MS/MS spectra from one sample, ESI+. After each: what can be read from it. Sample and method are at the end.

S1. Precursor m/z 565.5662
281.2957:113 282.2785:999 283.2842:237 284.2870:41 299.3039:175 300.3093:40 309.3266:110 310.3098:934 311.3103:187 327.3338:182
[M+H]+ of C36H72N2O2; probably N-[2-(hexadecanoylamino)ethyl]octadecanamide, CCCCCCCCCCCCCCCCCC(=O)NCCNC(=O)CCCCCCCCCCCCCCC or a near isomer. Estimated probability 0.73. Retention time: 560 s.
Peak formulas, by exact mass: 281.2957 C18H37N2+ | 282.2785 C18H36NO+ | 299.3039 C18H39N2O+ | 309.3266 C20H41N2+ | 310.3098 C20H40NO+ | 327.3338 C20H43N2O+
Ranked candidates for C36H72N2O2 [M+H]+: N-[2-(hexadecanoylamino)ethyl]octadecanamide, CCCCCCCCCCCCCCCCCC(=O)NCCNC(=O)CCCCCCCCCCCCCCC: 0.73 | other: 0.27

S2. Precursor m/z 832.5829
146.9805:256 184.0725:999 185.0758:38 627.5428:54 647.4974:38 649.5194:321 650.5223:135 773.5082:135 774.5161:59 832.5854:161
Best ion formula, uncertain: C46H84NNaO8P+. Estimated probability 0.61. Retention time: 577 s.
Peak formulas, by exact mass: 146.9805 C2H5NaO4P+ | 773.5082 C43H75NaO8P+ | 832.5854 C46H84NNaO8P+ (precursor)

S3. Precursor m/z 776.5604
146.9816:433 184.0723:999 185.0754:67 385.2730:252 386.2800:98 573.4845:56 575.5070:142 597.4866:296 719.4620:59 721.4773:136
Best ion formula, uncertain: C45H79NO7P+. Estimated probability 0.63. Retention time: 604 s.
Peak formulas, by exact mass: 146.9816 C4H4O4P+ | 573.4845 C37H65O4+

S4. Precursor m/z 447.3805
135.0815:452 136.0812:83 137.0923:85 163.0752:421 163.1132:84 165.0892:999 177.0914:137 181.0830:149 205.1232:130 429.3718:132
Likely formula C29H50O3 ([M+H]+, ion C29H51O3+). Likely class: Prenol lipids. Estimated probability 0.84. Retention time: 605 s.
Peak formulas, by exact mass: 135.0815 C9H11O+ | 163.0752 C10H11O2+ | 165.0892 C10H13O2+ | 177.0914 C11H13O2+ | 181.0830 C10H13O3+ | 205.1232 C13H17O2+ | 429.3718 C29H49O2+
Ranked candidates for C29H50O3 [M+H]+: Tocopherylquinone, CC1=C(C)C(=O)C(CCC(C)(O)CCCC(C)CCCC(C)CCCC(C)C)=C(C)C1=O: 0.50 | CC1=C(C)C(=O)C2(CCC(C)CCCC(C)CCCC(C)CCCC(C)C)OC2(C)C1=O: 0.06 | CC1=C(C)C2=C(CCC(C)(CCCC(C)CCCC(C)CCCC(C)C)O2)C(C)(O)C1=O: 0.06 | Cc1c(O)c(C)c2c(c1CO)OC(C)(CCCC(C)CCCC(C)CCCC(C)C)CC2: 0.05 | CC1=C(C)C(C)(O)C(=O)C2=C1OC(C)(CCCC(C)CCCC(C)CCCC(C)C)CC2: 0.04 | other: 0.29

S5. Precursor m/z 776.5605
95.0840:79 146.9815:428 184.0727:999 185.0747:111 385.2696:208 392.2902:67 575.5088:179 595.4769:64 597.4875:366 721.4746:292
Best ion formula, uncertain: C45H79NO7P+. Estimated probability 0.63. Retention time: 607 s.
Peak formulas, by exact mass: 95.0840 C7H11+ | 146.9815 C4H4O4P+

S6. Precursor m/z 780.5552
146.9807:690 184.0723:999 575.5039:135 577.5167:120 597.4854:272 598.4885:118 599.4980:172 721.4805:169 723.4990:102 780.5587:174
Best ion formula, uncertain: C42H80NNaO8P+. Estimated probability 0.62. Retention time: 611 s.
Peak formulas, by exact mass: 146.9807 C2H5NaO4P+ | 721.4805 C39H71NaO8P+

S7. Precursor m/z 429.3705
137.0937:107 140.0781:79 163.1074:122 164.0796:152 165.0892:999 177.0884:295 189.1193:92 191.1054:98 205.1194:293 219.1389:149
Best ion formula, uncertain: C29H49O2+. Estimated probability 0.76. Retention time: 622 s.
Peak formulas, by exact mass: 137.0937 C9H13O+ | 165.0892 C10H13O2+ | 177.0884 C11H13O2+ | 191.1054 C12H15O2+ | 205.1194 C13H17O2+ | 219.1389 C14H19O2+

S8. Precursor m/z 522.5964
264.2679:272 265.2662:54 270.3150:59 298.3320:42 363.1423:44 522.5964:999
The ion is C36H76N+. This scan alone may not settle the call. Retention time: 626 s.

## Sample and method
Source: Homo sapiens
MS platform: maXis
Material: plasma
Dataset: S aureus infection biomarkers
Tags: GNPS, Metabolomics, plasma, human
